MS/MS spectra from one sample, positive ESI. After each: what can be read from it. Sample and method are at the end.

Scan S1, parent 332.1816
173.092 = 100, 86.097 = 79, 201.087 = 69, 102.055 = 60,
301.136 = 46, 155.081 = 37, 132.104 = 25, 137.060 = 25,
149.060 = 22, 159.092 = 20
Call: Tentative composition C14H26N3O6+. Estimated probability 0.56. RT 74 s.
Peak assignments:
  201.087 C8H13N2O4+ (loss of C6H13NO2)
  173.092 C7H13N2O3+ (loss of C7H13NO3)
  159.092 C10H11N2+ (loss of C4H15NO6)
  155.081 C7H11N2O2+ (loss of C7H15NO4)
  149.060 C9H9O2+ (loss of C5H17N3O4)
  137.060 C8H9O2+ (loss of C6H17N3O4)
  102.055 C4H8NO2+
  86.097 C5H12N+

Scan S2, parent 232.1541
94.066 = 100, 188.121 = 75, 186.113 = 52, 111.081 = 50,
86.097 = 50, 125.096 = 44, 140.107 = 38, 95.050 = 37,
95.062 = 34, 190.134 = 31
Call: Tentative composition C11H22NO4+. RT 79 s.

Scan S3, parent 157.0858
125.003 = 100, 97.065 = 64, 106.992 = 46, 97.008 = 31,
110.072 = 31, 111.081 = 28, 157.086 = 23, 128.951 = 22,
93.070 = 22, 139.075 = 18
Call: Likely formula C8H12O3 ([M+H]+, ion C8H13O3+). Some main peaks are unassigned, so the spectrum may be mixed. RT 79 s.

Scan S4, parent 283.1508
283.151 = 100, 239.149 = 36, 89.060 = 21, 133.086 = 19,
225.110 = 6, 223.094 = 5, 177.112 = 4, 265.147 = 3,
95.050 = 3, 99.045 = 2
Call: Tentative composition C13H24NaO5+. A better scan would help confirm this. Estimated probability 0.75. RT 78 s.
Peak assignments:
  283.151 C13H24NaO5+ precursor
  225.110 C10H18NaO4+ (loss of C3H6O)
  223.094 C10H16NaO4+ (loss of C3H8O)
  177.112 C8H17O4+ (loss of C5H7NaO)
  133.086 C6H13O3+ (loss of C7H11NaO2)
  99.045 C5H7O2+ (loss of C8H17NaO3)
  95.050 C6H7O+ (loss of C7H17NaO4)
  89.060 C4H9O2+ (loss of C9H15NaO3)

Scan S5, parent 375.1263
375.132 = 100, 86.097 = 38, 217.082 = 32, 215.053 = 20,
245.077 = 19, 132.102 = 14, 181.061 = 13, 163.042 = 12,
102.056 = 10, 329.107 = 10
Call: Low-mass fragments fit 132.102 C6H14NO2+, 86.097 C5H12N+. Possible markers: 86.097 (leucine or isoleucine immonium). RT 74 s.

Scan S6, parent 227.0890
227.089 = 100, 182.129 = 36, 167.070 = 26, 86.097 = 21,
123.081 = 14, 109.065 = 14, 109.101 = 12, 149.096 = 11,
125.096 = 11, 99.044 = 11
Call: Low-mass fragments fit 125.096 C8H13O+, 99.044 C5H7O2+. RT 93 s.

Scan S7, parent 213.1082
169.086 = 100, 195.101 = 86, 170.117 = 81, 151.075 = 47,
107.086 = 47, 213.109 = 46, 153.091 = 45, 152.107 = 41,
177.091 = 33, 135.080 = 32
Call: Not annotated. RT 84 s.

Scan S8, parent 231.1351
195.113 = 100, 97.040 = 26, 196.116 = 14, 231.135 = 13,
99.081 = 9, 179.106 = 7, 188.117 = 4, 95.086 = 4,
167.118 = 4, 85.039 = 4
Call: Tentative composition C10H19N2O4+. This spectrum alone may not be enough to confirm it. Estimated probability 0.61. RT 94 s.
Peak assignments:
  231.135 C10H19N2O4+ precursor
  195.113 C10H15N2O2+ (loss of 2 H2O)
  99.081 C6H11O+ (loss of C4H8N2O3)
  97.040 C4H5N2O+ (loss of C6H14O3)
  95.086 C7H11+ (loss of C3H8N2O4)

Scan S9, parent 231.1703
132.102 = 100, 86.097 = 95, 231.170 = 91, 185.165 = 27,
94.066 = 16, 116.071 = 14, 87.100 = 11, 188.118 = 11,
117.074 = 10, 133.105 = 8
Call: Likely formula C11H22N2O3 ([M+H]+, ion C11H23N2O3+). Estimated probability 0.94. RT 72 s.
Structure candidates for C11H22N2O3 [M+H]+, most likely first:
  Valylleucine, CC(C)CC(NC(=O)C(N)C(C)C)C(=O)O (25%)
  ValylIsoleucine, CCC(C)C(NC(=O)C(N)C(C)C)C(=O)O (11%)
  Leucylvaline, CC(C)CC(N)C(=O)NC(C(=O)O)C(C)C (4%)
  none of these (60%)
Peak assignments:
  231.170 C11H23N2O3+ precursor
  185.165 C10H21N2O+ (loss of CH2O2)
  132.102 C6H14NO2+ (loss of C5H9NO)
  116.071 C5H10NO2+ (loss of C6H13NO)
  94.066 C6H8N+ (loss of C5H15NO3)
  86.097 C5H12N+ (loss of C6H11NO3)

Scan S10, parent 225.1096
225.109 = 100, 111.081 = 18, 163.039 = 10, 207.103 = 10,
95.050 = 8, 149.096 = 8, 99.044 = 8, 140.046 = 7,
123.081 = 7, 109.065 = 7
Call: Tentative composition C10H18NaO4+. A better scan would help confirm this. Estimated probability 0.83. RT 72 s.
Peak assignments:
  225.109 C10H18NaO4+ precursor
  149.096 C10H13O+ (loss of H5NaO3)
  111.081 C7H11O+ (loss of C3H7NaO3)
  109.065 C7H9O+ (loss of C3H9NaO3)
  99.044 C5H7O2+ (loss of C5H11NaO2)
  95.050 C6H7O+ (loss of C4H11NaO3)

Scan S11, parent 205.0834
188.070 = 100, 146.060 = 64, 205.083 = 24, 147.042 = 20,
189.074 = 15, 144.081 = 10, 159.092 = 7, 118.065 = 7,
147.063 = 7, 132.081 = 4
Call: Tentative composition C10H14NaO3+. Some main peaks are unassigned, so the spectrum may be mixed. RT 80 s.

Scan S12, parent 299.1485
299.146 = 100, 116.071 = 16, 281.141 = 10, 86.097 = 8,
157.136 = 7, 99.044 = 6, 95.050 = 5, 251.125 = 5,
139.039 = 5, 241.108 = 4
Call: Low-mass fragments fit 116.071 C5H10NO2+, 99.044 C5H7O2+, 95.050 C6H7O+, 86.097 C5H12N+. Possible markers: 86.097 (leucine or isoleucine immonium). RT 85 s.

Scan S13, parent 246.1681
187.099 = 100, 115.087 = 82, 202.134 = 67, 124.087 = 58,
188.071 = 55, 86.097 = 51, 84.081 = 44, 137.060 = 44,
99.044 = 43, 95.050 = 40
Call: Unassigned. RT 71 s.

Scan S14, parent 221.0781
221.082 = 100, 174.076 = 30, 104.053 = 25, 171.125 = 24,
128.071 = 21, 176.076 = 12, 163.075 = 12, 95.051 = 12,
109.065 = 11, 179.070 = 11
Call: Low-mass fragments fit 109.065 C7H9O+. RT 81 s.

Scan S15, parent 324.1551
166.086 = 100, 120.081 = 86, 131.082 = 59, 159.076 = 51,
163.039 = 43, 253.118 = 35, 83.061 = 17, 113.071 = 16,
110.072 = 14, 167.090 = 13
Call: Likely Ala-Ser-Phe, CC(N)C(=O)NC(CO)C(=O)NC(Cc1ccccc1)C(=O)O or a close isomer (C15H21N3O5, [M+H]+). Estimated probability 0.72. RT 84 s.
Structure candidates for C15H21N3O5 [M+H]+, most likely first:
  Ala-Ser-Phe, CC(N)C(=O)NC(CO)C(=O)NC(Cc1ccccc1)C(=O)O (72%)
  none of these (28%)
Peak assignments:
  253.118 C12H17N2O4+ (loss of C3H5NO)
  166.086 C9H12NO2+ (loss of C6H10N2O3)
  163.039 C9H7O3+ (loss of C6H15N3O2)
  159.076 C6H11N2O3+ (loss of C9H11NO2)
  131.082 C5H11N2O2+ (loss of C10H11NO3)
  120.081 C8H10N+
  113.071 C5H9N2O+
  110.072 C5H8N3+
  83.061 C4H7N2+

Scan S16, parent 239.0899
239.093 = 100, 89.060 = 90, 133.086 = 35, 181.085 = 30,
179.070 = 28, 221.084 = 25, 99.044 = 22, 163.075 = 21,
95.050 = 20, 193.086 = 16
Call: Mass differences fit C2H4O2 to 179.070. Low-mass fragments fit 133.086 C6H13O3+, 99.044 C5H7O2+, 95.050 C6H7O+, 89.060 C4H9O2+. Possible markers: 133.086 (polyethylene glycol unit), 89.060 (polyethylene glycol unit). RT 82 s.

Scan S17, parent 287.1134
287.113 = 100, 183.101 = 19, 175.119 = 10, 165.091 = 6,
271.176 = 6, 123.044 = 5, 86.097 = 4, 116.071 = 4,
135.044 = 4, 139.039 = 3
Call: Low-mass fragments fit 123.044 C7H7O2+, 116.071 C5H10NO2+, 86.097 C5H12N+. Possible markers: 86.097 (leucine or isoleucine immonium). RT 89 s.

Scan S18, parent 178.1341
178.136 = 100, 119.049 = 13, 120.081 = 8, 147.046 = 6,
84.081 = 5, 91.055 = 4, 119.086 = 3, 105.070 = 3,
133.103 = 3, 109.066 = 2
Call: Low-mass fragments fit 120.081 C8H10N+, 119.086 C9H11+, 105.070 C8H9+, 91.055 C7H7+, 84.081 C5H10N+. Possible markers: 120.081 (phenylalanine immonium), 91.055 (benzyl or tropylium), 84.081 (lysine or pipecolate immonium). RT 87 s.

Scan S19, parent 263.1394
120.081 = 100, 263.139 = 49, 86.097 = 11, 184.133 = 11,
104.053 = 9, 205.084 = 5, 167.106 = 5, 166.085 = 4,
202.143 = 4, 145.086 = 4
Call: Likely formula C14H18N2O3 ([M+H]+, ion C14H19N2O3+). Estimated probability 0.74. RT 86 s.
Structure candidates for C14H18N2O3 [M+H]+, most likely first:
  Prolylyphenylalanine, O=C(O)C(Cc1ccccc1)NC(=O)C1CCCN1 (29%)
  none of these (71%)
Peak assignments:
  263.139 C14H19N2O3+ precursor
  167.106 C10H15O2+ (loss of C4H4N2O)
  166.085 C9H12NO2+ (loss of C5H7NO)
  120.081 C8H10N+ (loss of C6H9NO3)
  86.097 C5H12N+ (loss of C9H7NO3)

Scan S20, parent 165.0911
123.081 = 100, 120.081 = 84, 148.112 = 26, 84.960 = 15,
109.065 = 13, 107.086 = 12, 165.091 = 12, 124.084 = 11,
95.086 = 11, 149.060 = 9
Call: Low-mass fragments fit 120.081 C8H10N+, 109.065 C7H9O+, 107.086 C8H11+, 95.086 C7H11+. Possible markers: 120.081 (phenylalanine immonium). RT 75 s.

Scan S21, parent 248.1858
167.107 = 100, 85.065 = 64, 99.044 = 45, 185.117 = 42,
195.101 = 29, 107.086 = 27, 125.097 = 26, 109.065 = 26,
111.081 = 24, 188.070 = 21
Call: Likely formula C12H22O4 ([M+NH4]+, ion C12H26NO4+). Estimated probability 0.82. RT 84 s.
Peak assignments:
  185.117 C10H17O3+ (loss of C2H9NO)
  167.107 C10H15O2+ (loss of C2H11NO2)
  125.097 C8H13O+ (loss of C4H13NO3)
  111.081 C7H11O+ (loss of C5H15NO3)
  109.065 C7H9O+ (loss of C5H17NO3)
  107.086 C8H11+ (loss of C4H15NO4)
  99.044 C5H7O2+ (loss of C7H19NO2)
  85.065 C5H9O+ (loss of C7H17NO3)

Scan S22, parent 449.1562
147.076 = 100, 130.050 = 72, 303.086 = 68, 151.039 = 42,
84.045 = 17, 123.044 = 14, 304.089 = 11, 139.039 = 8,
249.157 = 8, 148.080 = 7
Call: Likely formula C21H24N2O9 ([M+H]+, ion C21H25N2O9+). Estimated probability 0.88. RT 82 s.
Structure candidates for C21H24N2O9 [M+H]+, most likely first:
  NC(=O)CCC(NCc1c(O)cc(O)c2c1OC(c1ccc(O)c(O)c1)C(O)C2)C(=O)O (in silico) (15%)
  none of these (85%)
Peak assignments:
  303.086 C16H15O6+ (loss of C5H10N2O3)
  151.039 C8H7O3+
  147.076 C5H11N2O3+
  139.039 C7H7O3+
  130.050 C5H8NO3+
  123.044 C7H7O2+
  84.045 C4H6NO+

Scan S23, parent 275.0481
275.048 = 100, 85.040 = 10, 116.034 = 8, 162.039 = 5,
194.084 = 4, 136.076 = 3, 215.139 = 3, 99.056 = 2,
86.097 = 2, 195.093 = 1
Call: Tentatively Ensulizole, O=S(=O)(O)c1ccc2nc(-c3ccccc3)[nH]c2c1 (C13H10N2O3S, [M+H]+). Estimated probability 0.53. RT 95 s.
Structure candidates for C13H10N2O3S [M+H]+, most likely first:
  Ensulizole, O=S(=O)(O)c1ccc2nc(-c3ccccc3)[nH]c2c1 (53%)
  none of these (47%)
Peak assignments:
  275.048 C13H11N2O3S+ precursor
  194.084 C13H10N2+•
  116.034 C4H6NO3+ (loss of C9H5NS)
  85.040 C3H5N2O+ (loss of C10H6O2S)

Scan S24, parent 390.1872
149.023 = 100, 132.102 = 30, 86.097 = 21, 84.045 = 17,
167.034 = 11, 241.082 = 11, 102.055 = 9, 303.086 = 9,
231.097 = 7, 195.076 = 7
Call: Tentatively Glu-Glu-Ile, CCC(C)C(NC(=O)C(CCC(=O)O)NC(=O)C(N)CCC(=O)O)C(=O)O or a related isomer (C16H27N3O8, [M+H]+). Estimated probability 0.51. RT 80 s.
Structure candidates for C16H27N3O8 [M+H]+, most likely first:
  Glu-Glu-Leu, CC(C)CC(NC(=O)C(CCC(=O)O)NC(=O)C(N)CCC(=O)O)C(=O)O (30%)
  Glu-Glu-Ile, CCC(C)C(NC(=O)C(CCC(=O)O)NC(=O)C(N)CCC(=O)O)C(=O)O (13%)
  none of these (57%)
Peak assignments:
  241.082 C10H13N2O5+ (loss of C6H15NO3)
  231.097 C9H15N2O5+ (loss of C7H13NO3)
  195.076 C9H11N2O3+ (loss of C7H17NO5)
  167.034 C8H7O4+
  149.023 C8H5O3+
  132.102 C6H14NO2+
  102.055 C4H8NO2+
  86.097 C5H12N+
  84.045 C4H6NO+

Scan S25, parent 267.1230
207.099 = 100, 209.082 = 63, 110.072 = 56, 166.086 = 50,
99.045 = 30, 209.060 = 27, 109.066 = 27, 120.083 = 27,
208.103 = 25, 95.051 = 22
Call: Low-mass fragments fit 99.045 C5H7O2+. RT 72 s.

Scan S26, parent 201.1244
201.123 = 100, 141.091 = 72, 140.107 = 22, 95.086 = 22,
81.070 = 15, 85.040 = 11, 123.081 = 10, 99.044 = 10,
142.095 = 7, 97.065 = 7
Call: Likely formula C9H16N2O3 ([M+H]+, ion C9H17N2O3+). Estimated probability 0.71. RT 80 s.
Peak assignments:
  201.123 C9H17N2O3+ precursor
  141.091 C8H13O2+ (loss of CH4N2O)
  140.107 C8H14NO+ (loss of CH3NO2)
  99.044 C5H7O2+ (loss of C4H10N2O)
  97.065 C6H9O+ (loss of C3H8N2O2)
  95.086 C7H11+ (loss of C2H6N2O3)
  85.040 C3H5N2O+ (loss of C6H12O2)
  81.070 C6H9+ (loss of C3H8N2O3)

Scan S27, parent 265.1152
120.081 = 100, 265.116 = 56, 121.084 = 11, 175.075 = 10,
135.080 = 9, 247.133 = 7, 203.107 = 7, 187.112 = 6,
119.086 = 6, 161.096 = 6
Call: Tentative composition C11H18N2NaO4+. This ion alone may not settle the call. Estimated probability 0.68. RT 92 s.
Peak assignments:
  265.116 C11H18N2NaO4+ precursor
  175.075 C11H11O2+ (loss of H7N2NaO2)
  135.080 C9H11O+ (loss of C2H7N2NaO3)
  120.081 C8H10N+ (loss of C3H8NNaO4)
  119.086 C9H11+ (loss of C2H7N2NaO4)

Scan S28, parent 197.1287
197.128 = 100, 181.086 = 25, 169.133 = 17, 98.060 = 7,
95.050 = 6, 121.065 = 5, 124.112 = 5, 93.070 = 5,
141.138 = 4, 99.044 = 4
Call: Tentative composition C10H17N2O2+. Estimated probability 0.83. RT 92 s.
Peak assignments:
  197.128 C10H17N2O2+ precursor
  169.133 C9H17N2O+ (loss of CO)
  141.138 C8H17N2+ (loss of C2O2)
  124.112 C8H14N+ (loss of C2H3NO2)
  121.065 C8H9O+ (loss of C2H8N2O)
  99.044 C5H7O2+ (loss of C5H10N2)
  98.060 C5H8NO+ (loss of C5H9NO)
  95.050 C6H7O+ (loss of C4H10N2O)
  93.070 C7H9+ (loss of C3H8N2O2)

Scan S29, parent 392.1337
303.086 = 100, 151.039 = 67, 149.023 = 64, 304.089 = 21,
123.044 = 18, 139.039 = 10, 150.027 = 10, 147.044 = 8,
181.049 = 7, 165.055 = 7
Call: Likely formula C19H18O8 ([M+NH4]+, ion C19H22NO8+). Estimated probability 0.89. RT 94 s.
Peak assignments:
  303.086 C16H15O6+ (loss of C3H7NO2)
  181.049 C9H9O4+
  165.055 C9H9O3+
  151.039 C8H7O3+
  149.023 C8H5O3+
  147.044 C9H7O2+
  139.039 C7H7O3+
  123.044 C7H7O2+

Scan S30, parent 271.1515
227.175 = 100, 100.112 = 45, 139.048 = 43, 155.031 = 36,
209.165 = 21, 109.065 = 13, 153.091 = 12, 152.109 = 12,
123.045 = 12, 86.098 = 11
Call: Low-mass fragments fit 100.112 C6H14N+. RT 80 s.

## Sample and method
Sample origin: Homo sapiens
Acquired on: Q Exactive
Sample metadata: material: skin swab
Data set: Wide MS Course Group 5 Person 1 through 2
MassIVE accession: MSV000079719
